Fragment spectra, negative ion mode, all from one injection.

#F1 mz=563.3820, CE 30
(117.0262 : 2)
(131.0826 : 26) = C5H11N2O2-
(135.8562 : 2)
(156.0774 : 2) = C6H10N3O2-
(173.1043 : 16) = C6H13N4O2-
(198.0667 : 2) = C11H8N3O-
(236.0534 : 2)
(289.2691 : 2)
(521.3595 : 9) = C29H49N2O6- (CH2N2 lost)
(547.0706 : 2)
(555.0341 : 2)
(563.3817 : 100) = precursor
What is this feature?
[M-H]- of C30H52N4O6; probably Arg-CA, CC(CCC(=O)NC(CCCNC(=N)N)C(=O)O)C1CCC2C3C(O)CC4CC(O)CCC4(C)C3CC(O)C12C or a near isomer. Class: Steroids and steroid derivatives. (p = 0.89). Elutes at 612 s.

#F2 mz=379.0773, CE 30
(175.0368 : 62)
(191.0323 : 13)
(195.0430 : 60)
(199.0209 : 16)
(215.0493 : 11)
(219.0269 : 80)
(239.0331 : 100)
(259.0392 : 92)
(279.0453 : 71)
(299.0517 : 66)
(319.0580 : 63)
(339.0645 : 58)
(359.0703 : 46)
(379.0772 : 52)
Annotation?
Mass differences fit HF to 359.0703. Elutes at 744 s.

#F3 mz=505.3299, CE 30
(67.8970 : 6)
(70.0299 : 5) = C3H4NO-
(96.0091 : 9) = C4H2NO2-
(113.0356 : 3) = C4H5N2O2-
(114.0197 : 13) = C4H4NO3-
(131.0463 : 12) = C4H7N2O3-
(372.2910 : 7) = C24H38NO2-
(390.3022 : 4) = C24H40NO3-
(459.1848 : 25)
(460.1886 : 3)
(477.1942 : 3)
(487.3191 : 21) = C28H43N2O5- (H2O lost)
(488.3237 : 3)
(505.3297 : 100) = precursor
Annotation?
Composition C28H45N2O6-; not identified further. Class: Steroids and steroid derivatives. (p = 1.00). Elutes at 709 s.

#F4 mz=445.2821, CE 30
(59.0139 : 16) = C2H3O2-
(71.0140 : 11) = C3H3O2-
(73.0533 : 4)
(89.0246 : 17) = C3H5O3-
(195.1390 : 6) = C12H19O2-
(277.2191 : 10)
(295.2277 : 35) = C18H31O3-
(313.2404 : 12)
(380.9791 : 5)
(401.2681 : 5)
(427.2856 : 55)
(428.2940 : 6)
(445.2825 : 100) = precursor
Which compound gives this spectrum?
Best ion formula, uncertain: C23H41O8-. This ion alone may not settle the call. (p = 0.67). Elutes at 729 s.

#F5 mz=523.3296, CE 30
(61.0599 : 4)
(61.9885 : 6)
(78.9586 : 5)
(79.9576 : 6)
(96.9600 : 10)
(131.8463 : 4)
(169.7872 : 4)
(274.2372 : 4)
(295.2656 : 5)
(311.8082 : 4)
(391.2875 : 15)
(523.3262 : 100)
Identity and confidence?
Composition C29H47O8-; not identified further. This scan alone may not settle the call. Elutes at 742 s.

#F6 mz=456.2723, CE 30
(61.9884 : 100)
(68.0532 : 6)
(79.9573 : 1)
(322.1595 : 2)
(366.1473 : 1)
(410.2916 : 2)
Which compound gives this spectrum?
Ranked ion formulas (unconfirmed): C22H38N3O7-, score 0.25. Elutes at 681 s.

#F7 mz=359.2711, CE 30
(67.9291 : 4)
(83.0504 : 5) = C5H7O-
(95.0503 : 38) = C6H7O-
(97.0656 : 4) = C6H9O-
(133.0659 : 4) = C9H9O-
(135.1178 : 2)
(150.0559 : 2)
(209.1299 : 94) = C11H17N2O2-
(210.1334 : 4)
(221.1299 : 24) = C12H17N2O2-
(227.1804 : 2)
(243.1760 : 4) = C17H23O-
(245.1913 : 19) = C17H25O-
(359.2711 : 100) = precursor
What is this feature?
Best ion formula, uncertain: C22H35N2O2-. (p = 0.78). Elutes at 692 s.

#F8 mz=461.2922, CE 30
(61.9883 : 1)
(71.0502 : 1) = C4H7O-
(177.1281 : 1) = C12H17O-
(294.2447 : 1)
(393.2654 : 1) = C23H37O5- (C4H4O lost)
(461.2921 : 100) = precursor
Which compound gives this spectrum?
Best ion formula, uncertain: C27H41O6-. This scan alone may not settle the call. (p = 0.87). Elutes at 721 s.

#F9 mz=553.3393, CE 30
(59.0139 : 3) = C2H3O2-
(67.8893 : 1)
(71.0140 : 2) = C3H3O2-
(73.0295 : 1) = C3H5O2-
(85.0296 : 1) = C4H5O2-
(89.0243 : 1) = C3H5O3-
(101.0245 : 3) = C4H5O3-
(113.0244 : 1) = C5H5O3-
(373.2742 : 1) = C24H37O3-
(391.2859 : 11) = C24H39O4-
(392.2872 : 1)
(409.2967 : 1) = C24H41O5-
(535.3308 : 1)
(553.3384 : 100) = precursor
What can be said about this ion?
[M-H]- of C30H50O9; a weak lead is CC(CCC(=O)O)C1CCC2C3CCC4CC(OC5OC(CO)C(O)C(O)C5O)CCC4(C)C3CC(O)C12C or something close to it. Class: Steroids and steroid derivatives. (p = 0.51). Elutes at 678 s.
Structure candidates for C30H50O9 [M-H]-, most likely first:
- 13% CC(CCC(=O)O)C1CCC2C3CCC4CC(OC5OC(CO)C(O)C(O)C5O)CCC4(C)C3CC(O)C12C
- 13% CC(CCC(=O)O)C1CCC2C3CC(OC4OC(CO)C(O)C(O)C4O)C4CC(O)CCC4(C)C3CCC12C
- 9% chenodeoxycholic acid-3-O-glucoside, CC(CCC(=O)O)C1CCC2C3C(O)CC4CC(OC5OC(CO)C(O)C(O)C5O)CCC4(C)C3CCC12C
- 65% not listed

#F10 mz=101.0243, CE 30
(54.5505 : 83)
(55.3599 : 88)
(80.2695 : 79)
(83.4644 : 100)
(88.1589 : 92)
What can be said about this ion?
Best ion formula, uncertain: C4H5O3-. Possibly formed in the source. Some main peaks are unassigned, so the spectrum may be mixed. Elutes at 609 s.

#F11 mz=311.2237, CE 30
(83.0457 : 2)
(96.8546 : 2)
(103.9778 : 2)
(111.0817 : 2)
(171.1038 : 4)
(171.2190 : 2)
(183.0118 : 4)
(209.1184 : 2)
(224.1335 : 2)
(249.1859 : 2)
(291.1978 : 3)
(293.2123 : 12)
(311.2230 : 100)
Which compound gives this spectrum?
Likely formula C18H32O4 ([M-H]-, ion C18H31O4-). Elutes at 724 s.

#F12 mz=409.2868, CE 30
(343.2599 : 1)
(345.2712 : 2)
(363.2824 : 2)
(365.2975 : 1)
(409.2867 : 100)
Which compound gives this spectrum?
Best ion formula, uncertain: C24H39O5-. The selected precursor is its M+2 isotope peak. Elutes at 609 s.

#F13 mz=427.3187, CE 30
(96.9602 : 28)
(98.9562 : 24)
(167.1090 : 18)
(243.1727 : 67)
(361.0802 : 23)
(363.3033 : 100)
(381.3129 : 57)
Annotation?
Best ion formula, uncertain: C23H43N2O5-. Elutes at 694 s.

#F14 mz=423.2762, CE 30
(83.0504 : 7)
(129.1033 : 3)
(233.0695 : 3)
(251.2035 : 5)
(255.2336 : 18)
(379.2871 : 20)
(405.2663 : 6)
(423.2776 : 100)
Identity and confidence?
Ranked ion formulas (unconfirmed): C25H35N4O2-, score 0.45. Mass differences fit H2O to 405.2663, CO2 to 379.2871. Elutes at 742 s.

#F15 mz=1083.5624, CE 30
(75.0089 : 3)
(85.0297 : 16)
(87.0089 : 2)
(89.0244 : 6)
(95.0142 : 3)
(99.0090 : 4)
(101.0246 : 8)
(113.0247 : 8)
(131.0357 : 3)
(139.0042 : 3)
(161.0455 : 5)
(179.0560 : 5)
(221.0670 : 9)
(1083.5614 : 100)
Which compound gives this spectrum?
No confident match or formula. Elutes at 727 s.

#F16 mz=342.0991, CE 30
(84.0092 : 100) = C3H2NO2-
(97.0471 : 6)
(112.9972 : 5)
(148.1749 : 5)
(151.0402 : 29) = C8H7O3-
(257.0838 : 31)
What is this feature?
Best ion formula, uncertain: C18H16NO6-. (p = 0.78). Elutes at 679 s.

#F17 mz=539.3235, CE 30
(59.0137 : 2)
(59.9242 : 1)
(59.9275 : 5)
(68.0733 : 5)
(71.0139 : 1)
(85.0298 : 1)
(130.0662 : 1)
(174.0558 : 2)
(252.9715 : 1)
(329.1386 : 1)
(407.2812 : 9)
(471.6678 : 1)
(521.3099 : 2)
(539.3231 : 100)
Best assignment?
Best ion formula, uncertain: C29H47O9-. Elutes at 619 s.

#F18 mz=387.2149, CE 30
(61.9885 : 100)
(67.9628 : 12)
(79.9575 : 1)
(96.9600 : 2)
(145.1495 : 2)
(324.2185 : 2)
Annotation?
Ranked ion formulas (unconfirmed): C18H31N2O7-, score 0.10. Elutes at 695 s.

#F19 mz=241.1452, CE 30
(67.9591 : 31)
(103.9206 : 10)
(149.9142 : 7)
(179.1445 : 30) = C12H19O- (CH2O3 lost)
(180.8185 : 4)
(197.1548 : 100) = C12H21O2- (CO2 lost)
(198.1586 : 5)
(213.9173 : 14)
(223.1349 : 16) = C13H19O3- (H2O lost)
(241.1450 : 80) = precursor
What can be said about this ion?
A weak lead: FA 13:2;O2, C13H22O4, [M-H]-. (p = 0.55). Elutes at 711 s.

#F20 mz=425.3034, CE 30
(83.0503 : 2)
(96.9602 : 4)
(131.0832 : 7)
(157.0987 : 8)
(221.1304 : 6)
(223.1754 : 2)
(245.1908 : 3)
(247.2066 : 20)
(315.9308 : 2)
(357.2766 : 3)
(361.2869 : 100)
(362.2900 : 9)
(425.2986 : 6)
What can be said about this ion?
Ranked ion formulas (unconfirmed): C23H41N2O5-, score 0.77. If C23H41N2O5-: main product ions: 361.2869 C22H37N2O2-, 247.2066 C17H27O-, 221.1304 C12H17N2O2-, 157.0987 C7H13N2O2-, 131.0832 C5H11N2O2-. Mass differences fit CH2O2 + H2O to 361.2869. Elutes at 710 s.

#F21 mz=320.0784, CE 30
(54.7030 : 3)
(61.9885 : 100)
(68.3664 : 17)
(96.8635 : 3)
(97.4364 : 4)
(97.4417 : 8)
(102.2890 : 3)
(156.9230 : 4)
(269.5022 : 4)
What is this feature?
Best ion formula, uncertain: C15H14NO7-. (p = 0.59). Elutes at 678 s.

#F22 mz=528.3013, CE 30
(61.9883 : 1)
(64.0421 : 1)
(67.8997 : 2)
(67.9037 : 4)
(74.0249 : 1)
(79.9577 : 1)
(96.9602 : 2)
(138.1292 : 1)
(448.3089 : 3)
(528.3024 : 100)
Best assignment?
Not annotated. Elutes at 672 s.

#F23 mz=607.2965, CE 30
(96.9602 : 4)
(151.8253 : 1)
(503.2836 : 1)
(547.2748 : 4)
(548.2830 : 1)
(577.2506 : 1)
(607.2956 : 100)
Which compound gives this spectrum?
Ranked ion formulas (unconfirmed): C33H43N4O5S-, score 0.14. Mass differences fit C2H4O2 to 547.2748. Elutes at 722 s.

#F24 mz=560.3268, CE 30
(61.9883 : 3)
(76.0732 : 2)
(79.9575 : 5)
(80.9658 : 2) = HO3S-
(106.9810 : 3) = C2H3O3S-
(124.0076 : 6) = C2H6NO3S-
(199.9394 : 2)
(440.3141 : 3) = C25H44O6-•
(448.2257 : 3)
(526.6945 : 3)
(560.3272 : 100) = precursor
What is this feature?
Best ion formula, uncertain: C28H50NO8S-. (p = 0.78). Elutes at 741 s.

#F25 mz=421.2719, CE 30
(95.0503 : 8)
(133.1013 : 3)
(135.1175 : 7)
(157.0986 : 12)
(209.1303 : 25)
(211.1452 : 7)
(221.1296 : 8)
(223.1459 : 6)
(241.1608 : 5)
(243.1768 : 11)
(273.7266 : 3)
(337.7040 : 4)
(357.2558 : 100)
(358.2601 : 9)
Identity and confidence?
Ranked ion formulas (unconfirmed): C23H37N2O5-, score 0.29. Mass differences fit CH2O2 + H2O to 357.2558. Elutes at 658 s.

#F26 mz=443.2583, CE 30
(59.0140 : 8) = C2H3O2-
(61.9884 : 5)
(74.8859 : 3)
(121.0298 : 61) = C7H5O2-
(225.0566 : 7)
(306.6734 : 4)
(311.0940 : 4)
(313.0717 : 21)
(337.0736 : 4)
(398.3173 : 3)
(407.2813 : 67) = C24H39O5- (HCl lost)
(408.2860 : 5)
(425.2888 : 4)
(443.2583 : 100) = precursor
Identity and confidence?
Best ion formula, uncertain: C24H40ClO5-. Class: Steroids and steroid derivatives. (p = 0.70). Elutes at 736 s.
Structure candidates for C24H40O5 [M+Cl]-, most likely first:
- 33% cholic acid, CC(CCC(=O)O)C1CCC2C3C(O)CC4CC(O)CCC4(C)C3CC(O)C12C
- 5% 1,3,12-Trihydroxycholan-24-oic acid, CC(CCC(=O)O)C1CCC2C3CCC4CC(O)CC(O)C4(C)C3CC(O)C12C
- 62% not listed

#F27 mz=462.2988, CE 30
(61.9885 : 2)
(72.0283 : 2)
(79.9066 : 2)
(84.0092 : 100) = C3H2NO2-
(112.8914 : 2)
(120.0127 : 2)
(172.8422 : 2)
(209.1310 : 7) = C9H22O3P-
(245.1921 : 3)
(359.2697 : 18)
Best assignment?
Best ion formula, uncertain: C23H45NO6P-. This ion alone may not settle the call. (p = 0.60). Elutes at 691 s.

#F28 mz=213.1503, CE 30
(99.9260 : 22)
(101.0246 : 54) = C4H5O3-
(116.9289 : 10)
(184.9026 : 9)
(195.1390 : 16) = C12H19O2- (H2O lost)
(213.1499 : 100) = precursor
Which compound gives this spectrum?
Likely formula C12H22O3 ([M-H]-, ion C12H21O3-). (p = 0.74). Elutes at 728 s.

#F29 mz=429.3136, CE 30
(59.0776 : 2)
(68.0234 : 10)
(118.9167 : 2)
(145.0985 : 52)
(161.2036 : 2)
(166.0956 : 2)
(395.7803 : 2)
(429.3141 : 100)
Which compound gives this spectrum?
Ranked ion formulas (unconfirmed): C26H41N2O3-, score 0.15. Elutes at 755 s.

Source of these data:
MS platform: Thermo Scientific Q Exactive Plus
MassIVE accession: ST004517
